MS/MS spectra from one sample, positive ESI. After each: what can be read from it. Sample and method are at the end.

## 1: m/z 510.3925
dominant (over 70%) at m/z 104.1071 [C5H14NO+].
major (30 to 70%) at m/z 510.3910 [C26H57NO6P+ (precursor)].
minor (10 to 30%) at m/z 184.0732 [C5H15NO4P+].
trace (up to 10%) at m/z 125.0000.
Assignment: Likely the lipid LPC O-18:0 (C26H56NO6P, [M+H]+). Estimated probability 0.75. RT = 1599 s

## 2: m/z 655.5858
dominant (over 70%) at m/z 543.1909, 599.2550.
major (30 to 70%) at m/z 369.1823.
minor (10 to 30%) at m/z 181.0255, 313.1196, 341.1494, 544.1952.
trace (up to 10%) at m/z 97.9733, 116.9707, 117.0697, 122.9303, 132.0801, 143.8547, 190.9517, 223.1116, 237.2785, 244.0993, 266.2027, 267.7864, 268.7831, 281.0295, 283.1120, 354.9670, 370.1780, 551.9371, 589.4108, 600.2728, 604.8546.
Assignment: By mass alone: 132.0801 C9H10N+, 117.0697 C9H9+. No confident formula. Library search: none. RT = 1600 s

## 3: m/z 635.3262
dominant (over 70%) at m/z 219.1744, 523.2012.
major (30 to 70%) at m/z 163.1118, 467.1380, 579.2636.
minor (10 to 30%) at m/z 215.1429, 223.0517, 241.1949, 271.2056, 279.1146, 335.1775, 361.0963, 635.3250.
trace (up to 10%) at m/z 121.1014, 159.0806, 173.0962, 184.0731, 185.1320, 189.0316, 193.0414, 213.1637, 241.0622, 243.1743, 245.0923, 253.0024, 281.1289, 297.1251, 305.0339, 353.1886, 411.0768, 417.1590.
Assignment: Losses from the precursor: C4H8 to 579.2636. By mass alone: 163.1118 C11H15O+. Ranked ion formulas (unconfirmed): C34H53O7P2+ (100% of fragment height). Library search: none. RT = 1608 s

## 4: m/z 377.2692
dominant (over 70%) at m/z 149.0231 [C8H5O3+].
minor (10 to 30%) at m/z 321.0276.
trace (up to 10%) at m/z 109.1012 [C8H13+], 123.1178 [C9H15+], 128.0117, 221.7581, 325.1501.
Assignment: Tentative composition C23H37O4+. A better scan would help confirm this. Estimated probability 0.83. RT = 1611 s

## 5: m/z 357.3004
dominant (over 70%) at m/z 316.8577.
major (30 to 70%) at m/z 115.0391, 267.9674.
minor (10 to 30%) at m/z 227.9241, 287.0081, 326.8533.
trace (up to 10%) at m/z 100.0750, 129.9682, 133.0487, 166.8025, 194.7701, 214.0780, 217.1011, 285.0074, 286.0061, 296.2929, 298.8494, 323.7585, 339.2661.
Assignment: Tentative composition C21H41O4+. Some main peaks are unassigned, so the spectrum may be mixed. RT = 1616 s

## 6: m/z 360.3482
dominant (over 70%) at m/z 91.0544 [C7H7+], 119.0856 [C9H11+].
major (30 to 70%) at m/z 268.2997 [C18H38N+ (loss of C3H8O3)], 320.8545.
minor (10 to 30%) at m/z 240.2679 [C16H34N+ (loss of C5H12O3)], 269.9647, 330.8504.
trace (up to 10%) at m/z 130.9217, 158.8917, 210.2002, 229.9225, 231.9209, 242.2484 [C15H32NO+ (loss of C6H14O2)], 267.9392, 269.3040, 271.9618, 305.0912, 319.8571, 324.2171.
Assignment: Tentative composition C21H46NO3+. A better scan would help confirm this. Estimated probability 0.65. RT = 1639 s.
Chance of each structure for C21H42O3 [M+NH4]+: Propylene glycol monostearate, CCCCCCCCCCCCCCCCCC(=O)OCC(C)O, p=0.12 | other, p=0.88

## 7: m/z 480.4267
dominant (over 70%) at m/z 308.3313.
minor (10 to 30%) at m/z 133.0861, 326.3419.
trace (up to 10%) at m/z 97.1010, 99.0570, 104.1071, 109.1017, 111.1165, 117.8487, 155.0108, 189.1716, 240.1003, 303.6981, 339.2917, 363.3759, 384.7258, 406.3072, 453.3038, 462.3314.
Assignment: Tentative composition C26H58NO6+. RT = 1648 s

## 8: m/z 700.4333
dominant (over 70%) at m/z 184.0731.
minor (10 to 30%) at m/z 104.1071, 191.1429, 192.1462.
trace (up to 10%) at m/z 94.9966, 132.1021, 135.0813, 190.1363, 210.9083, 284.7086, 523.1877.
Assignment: By mass alone: 132.1021 C6H14NO2+, 104.1071 C5H14NO+. No confident formula. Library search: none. RT = 1649 s

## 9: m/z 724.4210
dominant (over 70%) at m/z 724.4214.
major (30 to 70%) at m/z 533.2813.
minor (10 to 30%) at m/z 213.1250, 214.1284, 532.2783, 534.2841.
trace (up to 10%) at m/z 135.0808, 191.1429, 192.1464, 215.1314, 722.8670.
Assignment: Tentative composition C42H57N3NaO6+. The selected precursor is its M+2 isotope peak. Estimated probability 0.56. RT = 1653 s

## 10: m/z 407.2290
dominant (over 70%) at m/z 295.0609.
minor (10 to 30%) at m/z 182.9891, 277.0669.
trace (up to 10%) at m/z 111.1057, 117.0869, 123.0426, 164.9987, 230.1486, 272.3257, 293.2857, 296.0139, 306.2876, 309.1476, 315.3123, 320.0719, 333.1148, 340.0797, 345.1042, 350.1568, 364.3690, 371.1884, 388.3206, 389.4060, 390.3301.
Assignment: Composition C20H39O4S2+; not identified further. A better scan would help confirm this. Some main peaks are unassigned, so the spectrum may be mixed. RT = 1655 s

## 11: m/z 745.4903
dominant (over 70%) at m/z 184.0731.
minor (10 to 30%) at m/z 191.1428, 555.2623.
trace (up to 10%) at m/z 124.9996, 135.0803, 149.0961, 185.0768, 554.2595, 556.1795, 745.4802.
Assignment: Ranked ion formulas (unconfirmed): C35H75N2O10P2+ (76% of fragment height). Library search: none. RT = 1661 s

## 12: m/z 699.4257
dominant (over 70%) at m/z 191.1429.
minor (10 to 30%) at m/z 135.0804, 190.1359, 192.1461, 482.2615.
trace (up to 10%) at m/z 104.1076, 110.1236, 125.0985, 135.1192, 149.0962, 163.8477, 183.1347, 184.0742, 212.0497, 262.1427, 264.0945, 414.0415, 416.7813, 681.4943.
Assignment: By mass alone: 149.0962 C10H13O+, 135.0804 C9H11O+. No confident formula. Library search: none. RT = 1663 s

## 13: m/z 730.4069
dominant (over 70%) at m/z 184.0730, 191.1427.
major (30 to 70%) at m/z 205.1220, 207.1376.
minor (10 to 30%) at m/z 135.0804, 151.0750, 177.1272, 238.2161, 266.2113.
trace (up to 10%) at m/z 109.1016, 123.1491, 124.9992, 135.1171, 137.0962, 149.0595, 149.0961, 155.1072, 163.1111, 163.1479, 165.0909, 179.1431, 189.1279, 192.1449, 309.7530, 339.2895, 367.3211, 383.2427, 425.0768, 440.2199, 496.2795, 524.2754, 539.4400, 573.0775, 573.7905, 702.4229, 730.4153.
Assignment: By mass alone: 149.0961 C10H13O+, 135.0804 C9H11O+, 109.1016 C8H13+. No confident formula. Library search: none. RT = 1677 s

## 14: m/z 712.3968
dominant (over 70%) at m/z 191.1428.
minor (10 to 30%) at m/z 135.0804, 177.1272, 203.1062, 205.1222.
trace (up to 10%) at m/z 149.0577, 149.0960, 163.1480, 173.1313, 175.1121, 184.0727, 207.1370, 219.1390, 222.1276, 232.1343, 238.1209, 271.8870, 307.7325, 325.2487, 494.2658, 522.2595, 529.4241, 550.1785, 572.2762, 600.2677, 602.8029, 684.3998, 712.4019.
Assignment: By mass alone: 163.1480 C12H19+, 149.0960 C10H13O+, 135.0804 C9H11O+. No confident formula. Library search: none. RT = 1679 s

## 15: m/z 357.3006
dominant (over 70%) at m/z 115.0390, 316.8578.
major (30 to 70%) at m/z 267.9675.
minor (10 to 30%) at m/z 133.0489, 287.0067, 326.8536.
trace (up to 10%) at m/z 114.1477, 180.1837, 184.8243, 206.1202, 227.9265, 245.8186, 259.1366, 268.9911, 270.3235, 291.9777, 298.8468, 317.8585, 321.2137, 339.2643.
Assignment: Tentative composition C21H41O4+. RT = 1690 s

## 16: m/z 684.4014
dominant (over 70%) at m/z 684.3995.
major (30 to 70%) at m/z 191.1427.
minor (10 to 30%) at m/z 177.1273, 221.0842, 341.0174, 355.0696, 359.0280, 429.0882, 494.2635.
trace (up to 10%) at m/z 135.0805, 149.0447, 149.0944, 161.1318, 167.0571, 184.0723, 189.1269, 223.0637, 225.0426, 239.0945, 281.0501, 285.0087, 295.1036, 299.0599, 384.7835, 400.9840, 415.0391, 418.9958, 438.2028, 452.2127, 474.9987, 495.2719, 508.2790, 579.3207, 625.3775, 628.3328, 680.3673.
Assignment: Reads as siloxane background ion. Estimated probability 0.95. RT = 1696 s

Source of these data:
Organism or sample type: Homo sapiens
Mass spectrometer: LTQ Orbitrap Velos
Study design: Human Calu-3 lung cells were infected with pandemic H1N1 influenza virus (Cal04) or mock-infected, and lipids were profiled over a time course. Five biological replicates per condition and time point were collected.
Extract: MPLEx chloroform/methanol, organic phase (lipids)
Strain: Calu-3
Material: cultured lung cells, lipid extract
Method: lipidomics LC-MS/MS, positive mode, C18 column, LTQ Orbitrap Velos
Time: 0 h
Treatment: mock infection
Data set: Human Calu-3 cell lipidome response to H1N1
